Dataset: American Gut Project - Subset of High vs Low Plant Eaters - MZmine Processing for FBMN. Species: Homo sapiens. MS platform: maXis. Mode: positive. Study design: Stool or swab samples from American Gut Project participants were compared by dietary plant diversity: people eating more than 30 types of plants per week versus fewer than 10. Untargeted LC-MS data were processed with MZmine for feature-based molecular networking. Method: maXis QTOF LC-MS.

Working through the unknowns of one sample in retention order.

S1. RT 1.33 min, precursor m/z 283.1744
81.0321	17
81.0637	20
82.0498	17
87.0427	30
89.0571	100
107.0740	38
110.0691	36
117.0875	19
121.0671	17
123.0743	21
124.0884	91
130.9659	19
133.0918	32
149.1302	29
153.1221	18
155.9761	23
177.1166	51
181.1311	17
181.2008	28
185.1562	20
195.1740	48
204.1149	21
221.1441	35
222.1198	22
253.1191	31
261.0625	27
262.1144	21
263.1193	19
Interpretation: Best ion formula, uncertain: C12H27O7+. This scan alone may not settle the call. Much of the strong signal is not assigned to this ion.

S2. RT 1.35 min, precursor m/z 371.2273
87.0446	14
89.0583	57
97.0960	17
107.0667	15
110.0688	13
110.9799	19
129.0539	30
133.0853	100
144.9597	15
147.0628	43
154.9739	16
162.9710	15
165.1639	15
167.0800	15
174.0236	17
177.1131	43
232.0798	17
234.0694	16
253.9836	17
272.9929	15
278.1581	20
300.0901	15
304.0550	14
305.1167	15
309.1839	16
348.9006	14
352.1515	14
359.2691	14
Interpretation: Best ion formula, uncertain: C16H35O9+. Much of the strong signal is not assigned to this ion.

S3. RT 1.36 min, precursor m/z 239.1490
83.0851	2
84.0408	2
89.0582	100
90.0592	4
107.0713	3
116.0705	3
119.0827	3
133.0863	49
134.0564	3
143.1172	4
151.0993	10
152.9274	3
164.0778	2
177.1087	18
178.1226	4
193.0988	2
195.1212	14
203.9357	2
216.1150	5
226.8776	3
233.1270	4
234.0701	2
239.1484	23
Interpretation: Ion formula C10H23O6+; adduct and structure open. This scan alone may not settle the call. Much of the strong signal is not assigned to this ion.

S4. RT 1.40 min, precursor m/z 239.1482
81.0692	2
89.0585	100	C4H9O2+ from *CCOCCO
107.0685	7
114.9496	2
133.0853	65	C6H13O3+ from *CCOCCOCCO
142.9780	2
148.0414	5
151.0986	12
169.0973	3
177.1098	13
184.9097	3
194.0805	3
195.1271	4
214.9249	3
215.9998	5
221.1387	2
222.0193	2
228.9545	2
239.1451	25	precursor
Interpretation: Likely pentaethylene glycol, OCCOCCOCCOCCOCCO (C10H22O6, [M+H]+). Class: Organooxygen compounds. This scan alone may not settle the call.
Chance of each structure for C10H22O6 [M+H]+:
- pentaethylene glycol, OCCOCCOCCOCCOCCO 86%
- not listed 14%

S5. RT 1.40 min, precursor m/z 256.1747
87.0452	6
89.0575	29
90.0636	3
115.0792	4
115.9611	4
133.0850	30	C6H13O3+
134.0788	5
135.1187	2
145.0611	3
151.0951	8	C6H15O4+
155.9722	4
167.0759	3
177.1112	5	C8H17O4+ (loss of C2H9NO2)
181.0821	2
182.0047	4
184.9547	3
185.0480	2
187.0004	2
194.0854	2
211.0865	2
214.9989	4
224.0247	2
231.9303	3
237.1269	4
239.1477	100	C10H23O6+ (loss of NH3)
248.0414	2
Interpretation: Best ion formula, uncertain: C10H26NO6+. This ion alone may not settle the call.

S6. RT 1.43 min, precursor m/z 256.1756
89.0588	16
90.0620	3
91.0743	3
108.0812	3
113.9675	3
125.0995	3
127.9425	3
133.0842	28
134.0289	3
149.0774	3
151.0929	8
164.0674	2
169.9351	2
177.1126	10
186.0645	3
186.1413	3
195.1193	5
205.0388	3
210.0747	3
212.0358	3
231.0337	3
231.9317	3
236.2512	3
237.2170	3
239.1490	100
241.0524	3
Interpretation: Best ion formula, uncertain: C10H26NO6+. This ion alone may not settle the call.

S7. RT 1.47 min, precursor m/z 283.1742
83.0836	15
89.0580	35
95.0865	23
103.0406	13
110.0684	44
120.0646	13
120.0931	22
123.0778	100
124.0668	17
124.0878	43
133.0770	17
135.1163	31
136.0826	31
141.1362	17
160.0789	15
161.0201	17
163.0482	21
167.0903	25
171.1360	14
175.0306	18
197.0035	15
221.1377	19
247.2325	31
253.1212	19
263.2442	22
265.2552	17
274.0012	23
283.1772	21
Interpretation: Best ion formula, uncertain: C12H27O7+. This scan alone may not settle the call. Much of the strong signal is not assigned to this ion.

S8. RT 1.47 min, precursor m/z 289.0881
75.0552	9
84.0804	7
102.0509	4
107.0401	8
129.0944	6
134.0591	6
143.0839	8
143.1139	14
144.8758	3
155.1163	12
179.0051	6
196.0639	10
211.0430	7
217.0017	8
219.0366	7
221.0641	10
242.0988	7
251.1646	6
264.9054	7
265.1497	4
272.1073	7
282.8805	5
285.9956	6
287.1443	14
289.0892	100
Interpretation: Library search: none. Formula: undetermined. Low-mass fragments fit 84.0804 C5H10N+, 75.0552 C2H7N2O+. Often a marker: 84.0804 (lysine or pipecolate immonium); isomers are possible.

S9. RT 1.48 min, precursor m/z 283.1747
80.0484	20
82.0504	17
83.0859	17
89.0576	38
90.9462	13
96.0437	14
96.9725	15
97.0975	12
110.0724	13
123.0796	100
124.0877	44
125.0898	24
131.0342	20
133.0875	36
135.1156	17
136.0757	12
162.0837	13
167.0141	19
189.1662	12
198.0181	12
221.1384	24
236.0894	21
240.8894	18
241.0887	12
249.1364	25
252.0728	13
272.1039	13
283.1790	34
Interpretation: Best ion formula, uncertain: C12H27O7+. This scan alone may not settle the call. Much of the strong signal is not assigned to this ion.

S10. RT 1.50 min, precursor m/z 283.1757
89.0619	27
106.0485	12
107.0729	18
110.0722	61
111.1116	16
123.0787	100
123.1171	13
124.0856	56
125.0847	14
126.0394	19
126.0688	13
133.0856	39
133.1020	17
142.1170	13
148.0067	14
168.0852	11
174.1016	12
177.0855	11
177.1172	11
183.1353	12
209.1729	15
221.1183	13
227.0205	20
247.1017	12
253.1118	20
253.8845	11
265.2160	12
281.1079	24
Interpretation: Best ion formula, uncertain: C12H27O7+. This scan alone may not settle the call. Much of the strong signal is not assigned to this ion.

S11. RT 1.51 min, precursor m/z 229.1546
86.0952	51	C5H12N+
91.9593	11
96.9906	8	C4HO3+
111.0819	10
114.9717	6
116.0692	100	C5H10NO2+
117.0781	11
121.0866	8
125.8716	6
139.0515	9
158.1134	3
165.9672	4
166.0148	3
181.9525	4
184.1910	11
186.9550	5
199.9924	5
201.1270	8
204.9660	26
207.9880	8
211.1370	11
212.1653	7
220.0642	11
221.0254	8
229.1516	48	precursor
Interpretation: Likely formula C11H20N2O3 ([M+H]+, ion C11H21N2O3+). Class: Carboxylic acids and derivatives.
Chance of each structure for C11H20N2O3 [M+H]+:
- H-Ile-Pro-OH, CCC(C)C(N)C(=O)N1CCCC1C(=O)O 13%
- Leucylproline, CC(C)CC(N)C(=O)N1CCCC1C(=O)O 11%
- not listed 76%

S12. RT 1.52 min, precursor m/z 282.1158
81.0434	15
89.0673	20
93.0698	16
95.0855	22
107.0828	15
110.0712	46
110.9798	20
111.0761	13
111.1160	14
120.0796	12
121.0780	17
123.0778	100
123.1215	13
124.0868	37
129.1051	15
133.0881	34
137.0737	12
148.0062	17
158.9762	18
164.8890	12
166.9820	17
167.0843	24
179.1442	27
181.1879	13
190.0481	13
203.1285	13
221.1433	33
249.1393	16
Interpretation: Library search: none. Formula: undetermined. Low-mass fragments fit 120.0796 C8H10N+, 111.1160 C8H15+, 93.0698 C7H9+.

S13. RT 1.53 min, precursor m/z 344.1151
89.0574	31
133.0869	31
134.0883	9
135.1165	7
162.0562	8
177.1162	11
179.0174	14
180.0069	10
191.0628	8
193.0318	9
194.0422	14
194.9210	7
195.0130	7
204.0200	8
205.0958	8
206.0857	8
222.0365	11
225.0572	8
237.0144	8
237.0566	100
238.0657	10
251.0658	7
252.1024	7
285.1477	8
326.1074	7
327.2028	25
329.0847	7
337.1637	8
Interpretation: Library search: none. Formula: undetermined. Low-mass fragments fit 135.1165 C10H15+.

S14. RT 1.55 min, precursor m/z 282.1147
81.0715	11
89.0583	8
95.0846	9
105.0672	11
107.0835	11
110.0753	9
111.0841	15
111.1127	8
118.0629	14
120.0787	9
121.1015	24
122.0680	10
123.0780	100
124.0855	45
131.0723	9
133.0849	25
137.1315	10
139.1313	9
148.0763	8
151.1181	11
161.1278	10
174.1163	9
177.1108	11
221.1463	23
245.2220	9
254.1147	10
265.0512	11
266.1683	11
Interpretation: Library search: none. Formula: undetermined. Low-mass fragments fit 161.1278 C7H17N2O2+, 137.1315 C10H17+, 95.0846 C7H11+.

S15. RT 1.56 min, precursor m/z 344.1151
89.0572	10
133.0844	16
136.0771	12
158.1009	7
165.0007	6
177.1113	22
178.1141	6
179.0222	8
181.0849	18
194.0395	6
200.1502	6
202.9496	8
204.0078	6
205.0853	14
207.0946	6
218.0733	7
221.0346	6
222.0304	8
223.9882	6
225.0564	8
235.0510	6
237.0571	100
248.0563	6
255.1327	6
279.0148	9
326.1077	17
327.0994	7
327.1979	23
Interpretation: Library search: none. Tentative formulas, best first: C15H22NO6S+ (score 0.10, explains 36%).

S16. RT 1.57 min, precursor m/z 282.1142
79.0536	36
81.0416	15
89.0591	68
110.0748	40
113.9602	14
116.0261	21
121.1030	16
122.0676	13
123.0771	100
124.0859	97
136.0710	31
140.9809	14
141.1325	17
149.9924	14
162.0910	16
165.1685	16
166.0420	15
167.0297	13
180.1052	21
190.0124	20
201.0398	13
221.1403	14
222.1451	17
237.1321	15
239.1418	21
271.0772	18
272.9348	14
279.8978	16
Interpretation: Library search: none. Formula: undetermined. Low-mass fragments fit 89.0591 C4H9O2+, 79.0536 C6H7+. Often a marker: 89.0591 (polyethylene glycol unit); isomers are possible.

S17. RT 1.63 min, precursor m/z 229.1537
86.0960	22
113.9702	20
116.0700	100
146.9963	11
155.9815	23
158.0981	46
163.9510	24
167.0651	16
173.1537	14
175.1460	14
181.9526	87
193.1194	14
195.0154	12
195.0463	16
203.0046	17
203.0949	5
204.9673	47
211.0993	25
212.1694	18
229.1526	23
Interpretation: Best ion formula, uncertain: C11H21N2O3+. This scan alone may not settle the call. Much of the strong signal is not assigned to this ion.

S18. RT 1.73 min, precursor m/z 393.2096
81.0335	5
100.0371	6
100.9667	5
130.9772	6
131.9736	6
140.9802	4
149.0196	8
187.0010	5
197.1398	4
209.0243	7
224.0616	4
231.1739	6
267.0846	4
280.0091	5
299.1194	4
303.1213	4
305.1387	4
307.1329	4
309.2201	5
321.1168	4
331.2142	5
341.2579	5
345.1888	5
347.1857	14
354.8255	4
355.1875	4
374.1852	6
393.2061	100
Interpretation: Best ion formula, uncertain: C16H34NaO9+. This ion alone may not settle the call.

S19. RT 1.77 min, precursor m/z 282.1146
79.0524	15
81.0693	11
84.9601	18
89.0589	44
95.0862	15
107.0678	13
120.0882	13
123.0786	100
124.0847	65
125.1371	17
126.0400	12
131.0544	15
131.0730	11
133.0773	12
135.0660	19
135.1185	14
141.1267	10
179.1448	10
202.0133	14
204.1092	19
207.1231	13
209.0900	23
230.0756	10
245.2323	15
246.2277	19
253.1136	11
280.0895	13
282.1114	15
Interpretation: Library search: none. Formula: undetermined. Low-mass fragments fit 141.1267 C9H17O+, 135.0660 C6H7N4+, 89.0589 C4H9O2+, 81.0693 C6H9+. Often a marker: 89.0589 (polyethylene glycol unit); isomers are possible.
